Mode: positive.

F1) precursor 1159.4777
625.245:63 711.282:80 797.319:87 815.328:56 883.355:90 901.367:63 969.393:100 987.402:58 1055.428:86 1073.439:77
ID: Ion C52H80NaO27+, likely [M+Na]+ of C52H80O27; structure open. Elutes at 8.9 min.
Candidates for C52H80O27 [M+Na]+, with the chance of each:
  CC(O)CC(=O)OC(C)CC(=O)OC(C)CC(=O)OC(C)CC(=O)OC(C)CC(=O)OC(C)CC(=O)OC(C)CC(=O)OC(C)CC(=O)OC(C)CC(=O)OC(C)CC(=O)OC(C)CC(=O)OC(C)CC(=O)OC(C)CC(=O)O (in silico), p=0.21
  something else, p=0.79

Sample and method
Acquired on: LTQ Orbitrap Elite
Method: HCD 25 fragmentation
Run type: blank
Project: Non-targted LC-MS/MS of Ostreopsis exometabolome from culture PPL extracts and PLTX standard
